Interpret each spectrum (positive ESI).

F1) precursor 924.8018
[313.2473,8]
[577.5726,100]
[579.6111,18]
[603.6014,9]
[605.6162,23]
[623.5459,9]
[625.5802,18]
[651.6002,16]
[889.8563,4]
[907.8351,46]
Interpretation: Tentative composition C59H106NO6+. Eluted at 70.8 min.
Peak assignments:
577.5726: C42H73+
625.5802: C42H75NO2+•

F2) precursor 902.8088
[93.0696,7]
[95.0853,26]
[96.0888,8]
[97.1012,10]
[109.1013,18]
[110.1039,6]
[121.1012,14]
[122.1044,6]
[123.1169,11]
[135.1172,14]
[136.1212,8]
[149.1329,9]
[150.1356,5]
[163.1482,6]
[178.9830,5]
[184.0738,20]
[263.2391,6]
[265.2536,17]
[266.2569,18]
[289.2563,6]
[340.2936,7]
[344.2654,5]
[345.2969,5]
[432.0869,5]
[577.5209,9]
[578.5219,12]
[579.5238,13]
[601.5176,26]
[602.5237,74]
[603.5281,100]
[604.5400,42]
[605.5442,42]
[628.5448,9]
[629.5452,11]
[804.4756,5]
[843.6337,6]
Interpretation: Small ions: 163.1482 C12H19+, 149.1329 C11H17+, 135.1172 C10H15+, 123.1169 C9H15+, 121.1012 C9H13+, 109.1013 C8H13+, 97.1012 C7H13+, 95.0853 C7H11+, 93.0696 C7H9+. No confident formula. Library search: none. Eluted at 70.7 min.

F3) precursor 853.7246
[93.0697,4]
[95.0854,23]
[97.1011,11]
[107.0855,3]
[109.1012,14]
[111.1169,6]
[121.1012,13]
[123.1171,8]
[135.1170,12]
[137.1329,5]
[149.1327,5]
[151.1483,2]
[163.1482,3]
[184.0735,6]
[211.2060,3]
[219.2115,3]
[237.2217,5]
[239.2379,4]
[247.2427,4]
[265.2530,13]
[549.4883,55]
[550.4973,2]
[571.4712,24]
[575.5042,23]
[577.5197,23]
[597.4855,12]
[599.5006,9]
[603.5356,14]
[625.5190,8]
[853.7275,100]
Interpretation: Tentative composition C53H98NaO6+. Eluted at 70.5 min.
Peak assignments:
93.0697: C7H9+
95.0854: C7H11+
97.1011: C7H13+
107.0855: C8H11+
109.1012: C8H13+
111.1169: C8H15+
121.1012: C9H13+
123.1171: C9H15+
135.1170: C10H15+
137.1329: C10H17+
149.1327: C11H17+
151.1483: C11H19+
163.1482: C12H19+
184.0735: C9H12O4+•
211.2060: C14H27O+
219.2115: C16H27+
237.2217: C16H29O+
239.2379: C16H31O+
247.2427: C18H31+
265.2530: C18H33O+
575.5042: C37H67O4+
597.4855: C37H66NaO4+
599.5006: C37H68NaO4+
603.5356: C39H71O4+
625.5190: C39H70NaO4+
853.7275: precursor

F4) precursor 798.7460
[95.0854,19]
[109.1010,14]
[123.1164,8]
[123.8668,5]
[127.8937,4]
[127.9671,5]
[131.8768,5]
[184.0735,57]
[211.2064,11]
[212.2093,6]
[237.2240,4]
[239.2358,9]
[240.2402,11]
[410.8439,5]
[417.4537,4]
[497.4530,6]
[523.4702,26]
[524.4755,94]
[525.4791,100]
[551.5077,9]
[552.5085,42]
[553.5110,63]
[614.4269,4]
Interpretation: Small ions: 123.1164 C9H15+, 109.1010 C8H13+, 95.0854 C7H11+. No confident formula. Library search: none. Eluted at 70.4 min.

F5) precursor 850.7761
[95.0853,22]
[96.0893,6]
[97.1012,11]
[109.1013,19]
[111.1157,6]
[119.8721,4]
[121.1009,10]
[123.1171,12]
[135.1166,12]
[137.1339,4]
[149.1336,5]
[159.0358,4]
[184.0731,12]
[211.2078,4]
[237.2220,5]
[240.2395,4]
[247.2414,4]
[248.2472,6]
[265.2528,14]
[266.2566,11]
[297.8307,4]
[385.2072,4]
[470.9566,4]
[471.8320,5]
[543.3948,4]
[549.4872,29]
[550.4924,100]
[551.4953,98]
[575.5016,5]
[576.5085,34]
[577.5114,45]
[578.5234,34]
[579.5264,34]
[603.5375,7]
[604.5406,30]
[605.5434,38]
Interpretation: Tentative composition C53H102NO6+. What was isolated is the M+2 isotope of that ion. Eluted at 70.4 min.

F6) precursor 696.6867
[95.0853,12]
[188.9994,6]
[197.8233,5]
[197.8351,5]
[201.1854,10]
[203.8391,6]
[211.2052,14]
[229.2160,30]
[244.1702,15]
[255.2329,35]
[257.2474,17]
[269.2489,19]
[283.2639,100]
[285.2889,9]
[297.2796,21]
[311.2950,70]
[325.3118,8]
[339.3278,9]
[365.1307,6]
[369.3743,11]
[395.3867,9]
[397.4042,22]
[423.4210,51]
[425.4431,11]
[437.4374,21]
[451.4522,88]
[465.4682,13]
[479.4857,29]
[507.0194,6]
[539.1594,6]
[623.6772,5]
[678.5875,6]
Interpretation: Tentatively dinonadecan-9-yl hexanedioate, CCCCCCCCCCC(CCCCCCCC)OC(=O)CCCCC(=O)OC(CCCCCCCC)CCCCCCCCCC or a related isomer (C44H86O4, [M+NH4]+). Class: Fatty Acyls. Eluted at 71.0 min.
Peak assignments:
95.0853: C7H11+
201.1854: C12H25O2+
211.2052: C14H27O+
229.2160: C14H29O2+
255.2329: C16H31O2+
257.2474: C16H33O2+
269.2489: C17H33O2+
283.2639: C18H35O2+
297.2796: C19H37O2+
311.2950: C20H39O2+
325.3118: C21H41O2+
369.3743: C24H49O2+
397.4042: C26H53O2+
423.4210: C28H55O2+
437.4374: C29H57O2+
451.4522: C30H59O2+
465.4682: C31H61O2+

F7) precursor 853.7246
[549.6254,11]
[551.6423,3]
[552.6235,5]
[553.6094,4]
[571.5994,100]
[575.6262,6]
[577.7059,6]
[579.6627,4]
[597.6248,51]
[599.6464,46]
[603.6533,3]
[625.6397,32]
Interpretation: Composition C53H98NaO6+; not identified further. This scan alone may not settle the call. Eluted at 70.5 min.

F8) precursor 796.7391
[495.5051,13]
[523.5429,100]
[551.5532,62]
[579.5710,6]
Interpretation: Tentative composition C49H98NO6+. This scan alone may not settle the call. Eluted at 70.5 min.

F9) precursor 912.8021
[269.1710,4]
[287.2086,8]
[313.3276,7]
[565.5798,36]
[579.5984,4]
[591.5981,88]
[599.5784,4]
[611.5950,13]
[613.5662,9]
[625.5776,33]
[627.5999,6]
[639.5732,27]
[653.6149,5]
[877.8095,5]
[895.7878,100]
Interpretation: Tentative composition C58H106NO6+. This scan alone may not settle the call. Eluted at 70.8 min.
Peak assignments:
625.5776: C39H77O5+
639.5732: C43H75O3+

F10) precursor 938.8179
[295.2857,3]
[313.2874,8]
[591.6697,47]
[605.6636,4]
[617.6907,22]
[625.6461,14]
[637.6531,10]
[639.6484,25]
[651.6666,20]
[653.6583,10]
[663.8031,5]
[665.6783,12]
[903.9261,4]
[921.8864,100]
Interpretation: Tentative composition C60H108NO6+. Eluted at 70.9 min.

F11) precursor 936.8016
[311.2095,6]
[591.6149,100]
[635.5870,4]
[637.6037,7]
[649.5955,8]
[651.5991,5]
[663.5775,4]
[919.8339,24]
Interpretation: Tentative composition C60H106NO6+. Eluted at 70.7 min.

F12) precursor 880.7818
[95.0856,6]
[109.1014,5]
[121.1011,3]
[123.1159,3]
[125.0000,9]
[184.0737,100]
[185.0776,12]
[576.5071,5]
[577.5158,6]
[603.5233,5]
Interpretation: Small ions: 109.1014 C8H13+, 95.0856 C7H11+. No confident formula. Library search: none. Eluted at 70.7 min.

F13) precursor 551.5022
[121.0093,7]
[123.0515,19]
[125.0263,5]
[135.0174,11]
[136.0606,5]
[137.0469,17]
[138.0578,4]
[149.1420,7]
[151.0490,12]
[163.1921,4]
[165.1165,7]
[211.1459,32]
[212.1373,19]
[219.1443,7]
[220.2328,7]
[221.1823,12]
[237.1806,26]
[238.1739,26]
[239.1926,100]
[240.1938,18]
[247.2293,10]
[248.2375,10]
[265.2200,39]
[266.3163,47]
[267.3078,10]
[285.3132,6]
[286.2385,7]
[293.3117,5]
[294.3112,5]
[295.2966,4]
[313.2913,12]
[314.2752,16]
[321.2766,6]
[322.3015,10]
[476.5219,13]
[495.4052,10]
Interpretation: Tentative composition C35H67O4+. This scan alone may not settle the call. Eluted at 70.5 min.

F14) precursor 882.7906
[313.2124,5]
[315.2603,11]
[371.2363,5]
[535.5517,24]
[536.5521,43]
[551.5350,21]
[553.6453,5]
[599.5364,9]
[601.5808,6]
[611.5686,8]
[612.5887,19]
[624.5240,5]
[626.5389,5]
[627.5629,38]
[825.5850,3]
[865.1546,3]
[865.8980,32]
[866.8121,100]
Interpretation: Tentative composition C57H104NO5+. This scan alone may not settle the call. Eluted at 70.9 min.

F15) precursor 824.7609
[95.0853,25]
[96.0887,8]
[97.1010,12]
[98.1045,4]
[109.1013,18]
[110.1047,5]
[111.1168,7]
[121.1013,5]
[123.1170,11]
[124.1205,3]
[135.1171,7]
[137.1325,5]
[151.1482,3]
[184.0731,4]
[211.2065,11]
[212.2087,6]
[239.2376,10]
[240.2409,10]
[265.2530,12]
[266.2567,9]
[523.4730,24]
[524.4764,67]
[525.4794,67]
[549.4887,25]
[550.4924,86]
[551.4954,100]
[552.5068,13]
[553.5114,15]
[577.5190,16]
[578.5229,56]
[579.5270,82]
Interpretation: Tentative composition C51H100NO6+. What was isolated is the M+2 isotope of that ion. Eluted at 70.4 min.

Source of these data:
Species: Homo sapiens
Instrument: LTQ Orbitrap Velos
Preparation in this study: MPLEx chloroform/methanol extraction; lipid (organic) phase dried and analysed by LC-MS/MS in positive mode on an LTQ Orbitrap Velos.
Material: Calu-3 2B4 cells
Method: lipidomics, positive mode
Treatment: mock infection
Time: 12 hours
Dataset: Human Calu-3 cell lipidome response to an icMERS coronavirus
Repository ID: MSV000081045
